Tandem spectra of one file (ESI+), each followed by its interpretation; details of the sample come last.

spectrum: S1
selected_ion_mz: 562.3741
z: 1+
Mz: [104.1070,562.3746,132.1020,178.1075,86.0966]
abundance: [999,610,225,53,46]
label: ["C5H14NO+","precursor","C6H14NO2+","C7H16NO4+","C5H12N+"]
Result: [M+H]+ of C32H51NO7; a weak lead is LDGCC 22:6, CCC=CCC=CCC=CCC=CCC=CCC=CCCC(=O)OCC(O)COC(OCC[N+](C)(C)C)C(=O)[O-] or something close to it. Likely class: Glycerolipids. Retention 10.3 min.
Candidates for C32H51NO7 [M+H]+, with the chance of each: LDGCC 22:6, CCC=CCC=CCC=CCC=CCC=CCC=CCCC(=O)OCC(O)COC(OCC[N+](C)(C)C)C(=O)[O-]: 0.67; CCC=CCC=CCC=CCC=CCC=CCC=CCCC(=O)OC(CO)COC(OCC[N+](C)(C)C)C(=O)[O-] (in silico): 0.03; other: 0.30

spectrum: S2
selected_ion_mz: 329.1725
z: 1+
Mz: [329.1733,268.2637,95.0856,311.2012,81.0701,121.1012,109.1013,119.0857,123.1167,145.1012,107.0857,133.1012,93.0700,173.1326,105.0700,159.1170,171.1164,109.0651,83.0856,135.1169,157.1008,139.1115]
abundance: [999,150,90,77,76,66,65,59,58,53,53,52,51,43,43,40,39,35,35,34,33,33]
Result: Low-mass fragments fit 173.1326 C13H17+, 159.1170 C12H15+, 145.1012 C11H13+, 139.1115 C9H15O+, 135.1169 C10H15+, 133.1012 C10H13+, 123.1167 C9H15+, 121.1012 C9H13+, 119.0857 C9H11+, 109.1013 C8H13+, 109.0651 C7H9O+, 107.0857 C8H11+, 105.0700 C8H9+, 95.0856 C7H11+, 93.0700 C7H9+, 83.0856 C6H11+, 81.0701 C6H9+. Formula: undetermined. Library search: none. Retention 10.3 min.

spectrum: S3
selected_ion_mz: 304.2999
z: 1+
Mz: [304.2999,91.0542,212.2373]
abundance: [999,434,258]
label: ["precursor","C7H7+","C14H30N+ (C7H8 lost)"]
Result: [M]+ of C21H38N: Benzododecinium, CCCCCCCCCCCC[N+](C)(C)Cc1ccccc1, or an isomer much like it. Likely class: Benzene and substituted derivatives. Retention 10.4 min.
Candidates for C21H38N [M]+, with the chance of each: Benzododecinium, CCCCCCCCCCCC[N+](C)(C)Cc1ccccc1: 0.97; other: 0.03

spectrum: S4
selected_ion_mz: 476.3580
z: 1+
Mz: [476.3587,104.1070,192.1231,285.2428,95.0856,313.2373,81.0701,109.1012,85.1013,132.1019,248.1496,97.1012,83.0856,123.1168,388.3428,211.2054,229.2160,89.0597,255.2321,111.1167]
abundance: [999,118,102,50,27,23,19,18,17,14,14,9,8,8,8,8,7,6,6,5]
label: ["precursor","C5H14NO+","C8H18NO4+","C17H33O3+","C7H11+","C18H33O4+","C6H9+","C8H13+","C6H13+","C6H14NO2+","C11H22NO5+","C7H13+","C6H11+","C9H15+","C22H46NO4+ (C3H4O3 lost)","C14H27O+","C14H29O2+",null,"C16H31O2+","C8H15+"]
Result: Best ion formula, uncertain: C25H50NO7+. Retention 10.5 min.
Candidates for C25H49NO7 [M+H]+, with the chance of each: CCCCCCCCCCCCCC(=O)OCC(O)COCC(OCC[N+](C)(C)C)C(=O)[O-] (in silico): 0.15; other: 0.85

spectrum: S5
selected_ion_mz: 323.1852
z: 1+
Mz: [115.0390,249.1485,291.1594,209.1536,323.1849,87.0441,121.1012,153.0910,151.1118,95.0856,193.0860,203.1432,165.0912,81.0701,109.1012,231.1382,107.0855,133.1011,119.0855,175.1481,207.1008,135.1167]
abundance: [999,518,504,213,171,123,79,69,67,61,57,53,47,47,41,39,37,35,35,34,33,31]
label: ["C5H7O3+","C15H21O3+ (C3H6O2 lost)","C17H23O4+ (CH4O lost)","C13H21O2+","precursor","C4H7O2+","C9H13+","C9H13O2+","C10H15O+","C7H11+","C11H13O3+","C14H19O+","C10H13O2+","C6H9+","C8H13+",null,null,null,null,null,null,null]
Result: Likely formula C18H26O5 ([M+H]+, ion C18H27O5+). Retention 10.5 min.

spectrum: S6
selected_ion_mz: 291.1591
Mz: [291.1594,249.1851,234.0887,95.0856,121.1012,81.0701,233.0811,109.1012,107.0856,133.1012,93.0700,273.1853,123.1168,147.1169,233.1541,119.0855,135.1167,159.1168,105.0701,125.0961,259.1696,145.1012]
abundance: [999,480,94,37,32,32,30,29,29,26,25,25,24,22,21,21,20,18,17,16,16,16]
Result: Likely formula C17H22O4 ([M+H]+, ion C17H23O4+). Retention 10.5 min.

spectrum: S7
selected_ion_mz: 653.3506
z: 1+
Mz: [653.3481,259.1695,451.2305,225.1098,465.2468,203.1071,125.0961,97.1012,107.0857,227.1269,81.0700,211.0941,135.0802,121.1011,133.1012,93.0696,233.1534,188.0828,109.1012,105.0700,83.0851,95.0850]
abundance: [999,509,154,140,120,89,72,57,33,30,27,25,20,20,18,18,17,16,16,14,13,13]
label: ["precursor","C17H23O2+","C22H36NaO8+","C10H18NaO4+","C23H38NaO8+","C13H15O2+","C8H13O+","C7H13+","C8H11+",null,"C6H9+","C9H16NaO4+",null,null,null,null,null,null,null,null,null,null]
Result: Likely formula C32H54O12 ([M+Na]+, ion C32H54NaO12+). A better scan would help confirm this. Retention 10.5 min.

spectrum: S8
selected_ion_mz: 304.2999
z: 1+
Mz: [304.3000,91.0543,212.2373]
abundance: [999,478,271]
label: ["precursor","C7H7+","C14H30N+ (C7H8 lost)"]
Result: [M]+ of C21H38N: Benzododecinium, CCCCCCCCCCCC[N+](C)(C)Cc1ccccc1, or an isomer much like it. Likely class: Benzene and substituted derivatives. Retention 10.5 min.
Candidates for C21H38N [M]+, with the chance of each: Benzododecinium, CCCCCCCCCCCC[N+](C)(C)Cc1ccccc1: 0.97; other: 0.03

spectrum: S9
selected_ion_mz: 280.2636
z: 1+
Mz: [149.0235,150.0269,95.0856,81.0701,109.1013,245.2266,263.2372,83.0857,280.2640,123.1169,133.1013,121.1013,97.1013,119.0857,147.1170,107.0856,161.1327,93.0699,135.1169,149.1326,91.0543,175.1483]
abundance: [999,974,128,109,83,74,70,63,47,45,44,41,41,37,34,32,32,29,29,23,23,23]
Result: Ion formula C18H34NO+; adduct and structure open. Some main peaks are unassigned, so the spectrum may be mixed. Retention 10.6 min.

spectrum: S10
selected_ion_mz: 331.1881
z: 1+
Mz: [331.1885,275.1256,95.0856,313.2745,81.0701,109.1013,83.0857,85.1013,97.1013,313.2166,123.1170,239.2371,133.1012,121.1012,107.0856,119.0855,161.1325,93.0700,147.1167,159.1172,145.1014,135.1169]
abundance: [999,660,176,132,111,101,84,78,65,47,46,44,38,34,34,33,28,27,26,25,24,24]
label: ["precursor","C14H20NaO4+ (C4H8 lost)","C7H11+",null,"C6H9+","C8H13+","C6H11+","C6H13+","C7H13+",null,"C9H15+",null,"C10H13+","C9H13+","C8H11+","C9H11+","C12H17+","C7H9+",null,null,null,null]
Result: Best ion formula, uncertain: C18H28NaO4+. Retention 10.6 min.

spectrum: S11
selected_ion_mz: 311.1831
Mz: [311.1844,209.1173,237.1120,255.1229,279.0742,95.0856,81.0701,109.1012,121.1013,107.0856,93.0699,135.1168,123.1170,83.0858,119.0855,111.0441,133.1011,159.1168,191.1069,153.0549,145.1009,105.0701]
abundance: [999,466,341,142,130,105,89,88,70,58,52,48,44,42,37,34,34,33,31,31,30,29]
label: ["precursor","C12H17O3+",null,null,null,"C7H11+","C6H9+","C8H13+","C9H13+","C8H11+","C7H9+","C10H15+","C9H15+","C6H11+","C9H11+","C6H7O2+","C10H13+","C12H15+","C12H15O2+","C8H9O3+","C11H13+","C8H9+"]
Result: Best ion formula, uncertain: C15H28NaO5+. Another ion of the same compound would help confirm this. Retention 10.6 min.

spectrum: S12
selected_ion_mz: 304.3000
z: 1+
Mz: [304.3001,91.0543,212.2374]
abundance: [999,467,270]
label: ["precursor","C7H7+","C14H30N+ (C7H8 lost)"]
Result: [M]+ of C21H38N: Benzododecinium, CCCCCCCCCCCC[N+](C)(C)Cc1ccccc1, or an isomer much like it. Likely class: Benzene and substituted derivatives. Retention 10.6 min.
Candidates for C21H38N [M]+, with the chance of each: Benzododecinium, CCCCCCCCCCCC[N+](C)(C)Cc1ccccc1: 0.97; other: 0.03

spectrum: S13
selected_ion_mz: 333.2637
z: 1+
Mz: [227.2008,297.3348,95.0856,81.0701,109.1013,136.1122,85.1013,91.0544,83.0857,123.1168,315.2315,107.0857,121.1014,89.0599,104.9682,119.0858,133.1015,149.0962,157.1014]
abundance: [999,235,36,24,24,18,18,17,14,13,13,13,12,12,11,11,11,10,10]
label: ["C14H27O2+",null,null,null,null,null,null,null,null,null,null,null,null,null,null,null,null,null,null]
Result: [M+H]+ of C18H36O5; a weak lead is 2-[2-(2-hydroxyethoxy)ethoxy]ethyl dodecanoate, CCCCCCCCCCCC(=O)OCCOCCOCCO or something close to it. Likely class: Fatty Acyls. Retention 10.7 min.
Candidates for C18H36O5 [M+H]+, with the chance of each: 2-[2-(2-hydroxyethoxy)ethoxy]ethyl dodecanoate, CCCCCCCCCCCC(=O)OCCOCCOCCO: 0.65; other: 0.35

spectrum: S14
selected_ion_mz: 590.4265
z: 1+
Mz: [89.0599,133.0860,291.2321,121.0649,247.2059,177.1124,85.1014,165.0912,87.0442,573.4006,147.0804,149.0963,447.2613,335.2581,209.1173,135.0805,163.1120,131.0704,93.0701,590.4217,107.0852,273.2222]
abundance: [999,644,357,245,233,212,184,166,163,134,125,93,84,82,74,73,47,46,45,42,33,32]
label: [null,null,"C19H31O2+","C8H9O+","C17H27O+",null,"C6H13+","C10H13O2+","C4H7O2+","C31H57O9+ (NH3 lost)","C10H11O+","C10H13O+",null,null,"C12H17O3+","C9H11O+","C11H15O+","C6H11O3+","C7H9+","precursor",null,null]
Result: [M+NH4]+ of C31H56O9; a weak lead is CCCCCCCCCc1ccc(OCCOCCOCCOCCOCCOCCOCCOCCO)cc1 or something close to it. Likely class: Phenol ethers. Retention 10.7 min.
Candidates for C31H56O9 [M+NH4]+, with the chance of each: CCCCCCCCCc1ccc(OCCOCCOCCOCCOCCOCCOCCOCCO)cc1: 0.30; CCCCCCC(C)(C)c1ccc(OCCOCCOCCOCCOCCOCCOCCOCCO)cc1: 0.20; other: 0.50

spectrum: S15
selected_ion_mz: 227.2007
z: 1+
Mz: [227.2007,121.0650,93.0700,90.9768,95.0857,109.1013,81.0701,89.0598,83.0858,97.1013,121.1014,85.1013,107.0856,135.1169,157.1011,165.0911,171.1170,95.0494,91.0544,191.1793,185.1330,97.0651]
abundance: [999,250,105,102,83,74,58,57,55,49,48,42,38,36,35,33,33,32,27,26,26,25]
label: ["precursor",null,"C7H9+",null,"C7H11+","C8H13+","C6H9+",null,"C6H11+","C7H13+","C9H13+","C6H13+","C8H11+",null,null,null,null,"C6H7O+","C7H7+","C14H23+ (2 H2O lost)",null,"C6H9O+"]
Result: Likely formula C14H26O2 ([M+H]+, ion C14H27O2+). Retention 10.7 min.
Candidates for C14H26O2 [M+H]+, with the chance of each: delta-Tetradecalactone, CCCCCCCCCC1CCCC(=O)O1: 0.05; other: 0.95

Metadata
Source given for the study: environmental samples
Mass spectrometer: Q Exactive
Material: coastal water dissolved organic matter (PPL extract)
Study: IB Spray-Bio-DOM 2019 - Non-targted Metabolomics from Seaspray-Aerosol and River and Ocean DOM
